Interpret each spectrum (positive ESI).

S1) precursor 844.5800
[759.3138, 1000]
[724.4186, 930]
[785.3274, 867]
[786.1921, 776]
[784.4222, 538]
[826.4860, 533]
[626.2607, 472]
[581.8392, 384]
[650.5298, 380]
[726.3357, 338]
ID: Tentative composition C49H83NO8P+. Some main peaks are unassigned, so the spectrum may be mixed. Retention 846 s.

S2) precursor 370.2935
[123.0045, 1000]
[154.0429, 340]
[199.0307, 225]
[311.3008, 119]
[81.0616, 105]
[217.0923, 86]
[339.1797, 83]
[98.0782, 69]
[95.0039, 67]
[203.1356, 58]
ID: Tentative composition C21H40NO4+. Some main peaks are unassigned, so the spectrum may be mixed. Retention 889 s.

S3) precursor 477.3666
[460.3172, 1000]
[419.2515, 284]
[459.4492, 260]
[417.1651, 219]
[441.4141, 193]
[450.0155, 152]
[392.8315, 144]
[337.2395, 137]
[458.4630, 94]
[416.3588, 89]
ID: Tentative composition C28H49N2O4+. This scan alone may not settle the call. Some main peaks are unassigned, so the spectrum may be mixed. Retention 795 s.

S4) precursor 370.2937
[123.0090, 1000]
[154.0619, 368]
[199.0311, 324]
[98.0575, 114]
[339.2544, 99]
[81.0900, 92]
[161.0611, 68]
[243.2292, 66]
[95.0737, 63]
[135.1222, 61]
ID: Tentative composition C21H40NO4+. This scan alone may not settle the call. Retention 868 s.

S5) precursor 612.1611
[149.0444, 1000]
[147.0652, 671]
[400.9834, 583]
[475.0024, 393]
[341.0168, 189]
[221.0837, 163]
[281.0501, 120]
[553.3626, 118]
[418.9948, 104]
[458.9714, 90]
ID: Likely siloxane background ion. (p = 0.95). Retention 834 s.

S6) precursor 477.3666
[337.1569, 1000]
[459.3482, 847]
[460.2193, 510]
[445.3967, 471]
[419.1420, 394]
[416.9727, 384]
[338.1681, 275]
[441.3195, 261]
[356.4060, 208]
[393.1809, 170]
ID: Tentative composition C28H49N2O4+. This scan alone may not settle the call. Some main peaks are unassigned, so the spectrum may be mixed. Retention 849 s.

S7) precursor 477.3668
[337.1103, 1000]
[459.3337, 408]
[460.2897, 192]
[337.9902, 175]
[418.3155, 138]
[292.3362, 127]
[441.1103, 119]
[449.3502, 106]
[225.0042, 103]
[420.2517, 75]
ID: Tentative composition C28H49N2O4+. This scan alone may not settle the call. Retention 825 s.

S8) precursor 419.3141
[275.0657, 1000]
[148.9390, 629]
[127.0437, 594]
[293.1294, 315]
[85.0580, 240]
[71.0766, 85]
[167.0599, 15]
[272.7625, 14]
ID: Tentative composition C26H43O4+. This scan alone may not settle the call. Some main peaks are unassigned, so the spectrum may be mixed. Retention 883 s.

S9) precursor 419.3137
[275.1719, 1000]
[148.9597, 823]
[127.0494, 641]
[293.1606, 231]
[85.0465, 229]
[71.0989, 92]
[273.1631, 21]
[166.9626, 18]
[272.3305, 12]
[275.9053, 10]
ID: Ion formula C26H43O4+; adduct and structure open. This scan alone may not settle the call. Some main peaks are unassigned, so the spectrum may be mixed. Retention 842 s.

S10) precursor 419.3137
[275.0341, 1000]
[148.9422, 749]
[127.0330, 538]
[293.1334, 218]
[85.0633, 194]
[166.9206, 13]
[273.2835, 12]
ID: Ion formula C26H43O4+; adduct and structure open. This scan alone may not settle the call. Some main peaks are unassigned, so the spectrum may be mixed. Retention 851 s.

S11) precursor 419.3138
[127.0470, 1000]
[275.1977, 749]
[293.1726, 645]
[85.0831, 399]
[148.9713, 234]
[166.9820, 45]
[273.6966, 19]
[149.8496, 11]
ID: Ion formula C26H43O4+; adduct and structure open. This scan alone may not settle the call. Some main peaks are unassigned, so the spectrum may be mixed. Retention 785 s.

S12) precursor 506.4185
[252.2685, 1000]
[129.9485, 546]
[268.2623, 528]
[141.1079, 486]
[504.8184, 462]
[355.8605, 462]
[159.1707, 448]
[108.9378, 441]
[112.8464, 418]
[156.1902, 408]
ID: Tentative composition C31H56NO4+. Retention 806 s.

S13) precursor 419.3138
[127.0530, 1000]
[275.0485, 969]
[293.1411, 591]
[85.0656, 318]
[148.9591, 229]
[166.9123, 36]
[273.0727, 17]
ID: Ion formula C26H43O4+; adduct and structure open. This scan alone may not settle the call. Some main peaks are unassigned, so the spectrum may be mixed. Retention 794 s.

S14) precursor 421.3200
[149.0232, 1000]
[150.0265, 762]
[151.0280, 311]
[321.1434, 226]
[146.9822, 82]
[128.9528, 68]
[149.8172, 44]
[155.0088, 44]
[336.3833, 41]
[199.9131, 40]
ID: Tentative composition C26H43O4+. What was isolated is the M+2 isotope of that ion. Retention 822 s.

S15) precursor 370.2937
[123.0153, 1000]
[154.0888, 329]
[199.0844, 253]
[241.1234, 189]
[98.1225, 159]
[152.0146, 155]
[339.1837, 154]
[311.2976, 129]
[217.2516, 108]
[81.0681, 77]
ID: Tentative composition C21H40NO4+. Some main peaks are unassigned, so the spectrum may be mixed. Retention 848 s.

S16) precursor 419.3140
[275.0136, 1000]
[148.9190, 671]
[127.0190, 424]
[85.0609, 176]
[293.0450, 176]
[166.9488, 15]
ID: Ion formula C26H43O4+; adduct and structure open. This scan alone may not settle the call. Some main peaks are unassigned, so the spectrum may be mixed. Retention 863 s.

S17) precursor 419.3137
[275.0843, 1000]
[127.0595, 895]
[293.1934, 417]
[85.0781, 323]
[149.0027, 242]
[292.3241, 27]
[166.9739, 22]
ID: Ion formula C26H43O4+; adduct and structure open. This scan alone may not settle the call. Some main peaks are unassigned, so the spectrum may be mixed. Retention 803 s.

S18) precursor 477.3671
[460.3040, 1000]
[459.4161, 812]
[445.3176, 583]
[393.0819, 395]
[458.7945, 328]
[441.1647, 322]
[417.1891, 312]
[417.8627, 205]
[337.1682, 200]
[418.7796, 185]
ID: Tentative composition C28H49N2O4+. This scan alone may not settle the call. Some main peaks are unassigned, so the spectrum may be mixed. Retention 776 s.

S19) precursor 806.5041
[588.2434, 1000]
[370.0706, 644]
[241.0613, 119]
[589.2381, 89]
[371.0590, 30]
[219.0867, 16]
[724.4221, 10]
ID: Tentative composition C48H69N3NaO6+. This scan alone may not settle the call. Retention 852 s.

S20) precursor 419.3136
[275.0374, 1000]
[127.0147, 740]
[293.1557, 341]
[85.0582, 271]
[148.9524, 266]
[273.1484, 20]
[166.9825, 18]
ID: Ion formula C26H43O4+; adduct and structure open. This scan alone may not settle the call. Some main peaks are unassigned, so the spectrum may be mixed. Retention 811 s.

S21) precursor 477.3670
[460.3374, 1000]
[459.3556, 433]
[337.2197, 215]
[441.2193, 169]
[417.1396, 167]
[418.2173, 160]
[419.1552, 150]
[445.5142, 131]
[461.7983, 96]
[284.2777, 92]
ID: Tentative composition C28H49N2O4+. Retention 880 s.

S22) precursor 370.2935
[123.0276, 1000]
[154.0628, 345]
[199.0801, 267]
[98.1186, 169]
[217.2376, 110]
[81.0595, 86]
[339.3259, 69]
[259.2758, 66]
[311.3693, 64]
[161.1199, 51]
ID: Tentative composition C21H40NO4+. This scan alone may not settle the call. Some main peaks are unassigned, so the spectrum may be mixed. Retention 816 s.

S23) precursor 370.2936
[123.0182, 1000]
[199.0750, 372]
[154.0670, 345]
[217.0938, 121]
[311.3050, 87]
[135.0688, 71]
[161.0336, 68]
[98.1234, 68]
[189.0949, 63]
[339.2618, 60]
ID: Tentative composition C21H40NO4+. This scan alone may not settle the call. Retention 796 s.

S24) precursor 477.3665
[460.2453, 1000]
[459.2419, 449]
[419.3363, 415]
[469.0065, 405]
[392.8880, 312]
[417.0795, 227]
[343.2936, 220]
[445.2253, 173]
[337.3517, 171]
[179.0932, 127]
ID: Tentative composition C28H49N2O4+. This scan alone may not settle the call. Some main peaks are unassigned, so the spectrum may be mixed. Retention 786 s.

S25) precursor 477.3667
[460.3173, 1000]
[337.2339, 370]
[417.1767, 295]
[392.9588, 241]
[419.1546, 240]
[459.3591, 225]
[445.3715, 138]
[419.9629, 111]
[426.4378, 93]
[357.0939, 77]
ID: Tentative composition C28H49N2O4+. This scan alone may not settle the call. Some main peaks are unassigned, so the spectrum may be mixed. Retention 869 s.

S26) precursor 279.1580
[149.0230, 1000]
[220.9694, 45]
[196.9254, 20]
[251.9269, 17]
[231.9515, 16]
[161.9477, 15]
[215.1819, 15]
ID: Likely formula C16H22O4 ([M+H]+, ion C16H23O4+). Likely class: Benzene and substituted derivatives. (p = 0.96). Retention 837 s.
Structure candidates for C16H22O4 [M+H]+, most likely first: 0.30 Dibutyl phthalate, CCCCOC(=O)c1ccccc1C(=O)OCCCC; 0.11 Diisobutyl phthalate, CC(C)COC(=O)c1ccccc1C(=O)OCC(C)C; 0.08 MEHP, CCCCC(CC)COC(=O)c1ccccc1C(=O)O; 0.05 Octyl hydrogen phthalate, CCCCCCCCOC(=O)c1ccccc1C(=O)O; 0.46 something else
Peak assignments: 149.0230 C8H5O3+

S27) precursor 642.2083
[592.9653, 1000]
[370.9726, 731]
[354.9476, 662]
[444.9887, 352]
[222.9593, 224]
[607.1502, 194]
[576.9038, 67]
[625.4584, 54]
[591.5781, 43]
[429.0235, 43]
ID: Likely siloxane background ion. This scan alone may not settle the call. (p = 0.93). Retention 774 s.

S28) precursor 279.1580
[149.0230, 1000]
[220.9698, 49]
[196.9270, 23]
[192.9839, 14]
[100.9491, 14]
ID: Likely formula C16H22O4 ([M+H]+, ion C16H23O4+). Likely class: Benzene and substituted derivatives. (p = 0.77). Retention 773 s.
Structure candidates for C16H22O4 [M+H]+, most likely first: 0.27 Diisobutyl phthalate, CC(C)COC(=O)c1ccccc1C(=O)OCC(C)C; 0.09 Dibutyl phthalate, CCCCOC(=O)c1ccccc1C(=O)OCCCC; 0.07 Octyl hydrogen phthalate, CCCCCCCCOC(=O)c1ccccc1C(=O)O; 0.57 something else
Peak assignments: 149.0230 C8H5O3+

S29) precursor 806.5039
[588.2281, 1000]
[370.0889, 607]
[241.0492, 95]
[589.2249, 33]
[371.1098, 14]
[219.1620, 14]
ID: Tentative composition C48H69N3NaO6+. This scan alone may not settle the call. Retention 843 s.

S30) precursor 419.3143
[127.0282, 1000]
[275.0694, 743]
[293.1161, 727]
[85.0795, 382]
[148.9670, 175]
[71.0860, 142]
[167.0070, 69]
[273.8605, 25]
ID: Tentative composition C26H43O4+. This scan alone may not settle the call. Some main peaks are unassigned, so the spectrum may be mixed. Retention 776 s.

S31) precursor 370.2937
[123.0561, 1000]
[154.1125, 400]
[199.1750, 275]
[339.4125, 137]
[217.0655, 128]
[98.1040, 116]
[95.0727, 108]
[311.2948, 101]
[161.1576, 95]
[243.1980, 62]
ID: Tentative composition C21H40NO4+. This scan alone may not settle the call. Some main peaks are unassigned, so the spectrum may be mixed. Retention 837 s.

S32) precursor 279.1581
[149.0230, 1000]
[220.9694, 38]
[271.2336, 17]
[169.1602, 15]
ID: Likely formula C16H22O4 ([M+H]+, ion C16H23O4+). Likely class: Benzene and substituted derivatives. (p = 0.77). Retention 873 s.
Structure candidates for C16H22O4 [M+H]+, most likely first: 0.27 Dibutyl phthalate, CCCCOC(=O)c1ccccc1C(=O)OCCCC; 0.06 Diisobutyl phthalate, CC(C)COC(=O)c1ccccc1C(=O)OCC(C)C; 0.06 Octyl hydrogen phthalate, CCCCCCCCOC(=O)c1ccccc1C(=O)O; 0.61 something else
Peak assignments: 149.0230 C8H5O3+

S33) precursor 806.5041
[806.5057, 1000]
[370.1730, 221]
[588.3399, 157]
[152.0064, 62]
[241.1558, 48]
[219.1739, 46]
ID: Tentatively CC(C)Cc1cc(Cn2c(=O)n(Cc3cc(CC(C)C)c(O)c(C(C)(C)C)c3)c(=O)n(Cc3cc(CC(C)C)c(O)c(C(C)(C)C)c3)c2=O)cc(C(C)(C)C)c1O or a related isomer (C48H69N3O6, [M+Na]+). Likely class: Benzene and substituted derivatives. (p = 0.51). Retention 852 s.
Structure candidates for C48H69N3O6 [M+Na]+, most likely first: 0.30 Irganox 3114, CC(C)(C)c1cc(Cn2c(=O)n(Cc3cc(C(C)(C)C)c(O)c(C(C)(C)C)c3)c(=O)n(Cc3cc(C(C)(C)C)c(O)c(C(C)(C)C)c3)c2=O)cc(C(C)(C)C)c1O; 0.03 CC(C)Cc1cc(Cn2c(=O)n(Cc3cc(CC(C)C)c(O)c(C(C)(C)C)c3)c(=O)n(Cc3cc(CC(C)C)c(O)c(C(C)(C)C)c3)c2=O)cc(C(C)(C)C)c1O; 0.67 something else
Peak assignments: 152.0064 C3H3N3NaO3+; 219.1739 C15H23O+; 241.1558 C15H22NaO+; 370.1730 C18H25N3NaO4+; 806.5057 C48H69N3NaO6+ precursor

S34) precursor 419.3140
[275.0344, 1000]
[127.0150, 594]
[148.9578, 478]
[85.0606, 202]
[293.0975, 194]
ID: Ion formula C26H43O4+; adduct and structure open. This scan alone may not settle the call. Some main peaks are unassigned, so the spectrum may be mixed. Retention 833 s.

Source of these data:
Organism or sample type: Homo sapiens
Mass spectrometer: LTQ Velos ETD
This injection: clinical group: undiagnosed disease network participant (proband or relative); material: blood plasma; method: LC-MS/MS lipidomics, positive mode
Dataset: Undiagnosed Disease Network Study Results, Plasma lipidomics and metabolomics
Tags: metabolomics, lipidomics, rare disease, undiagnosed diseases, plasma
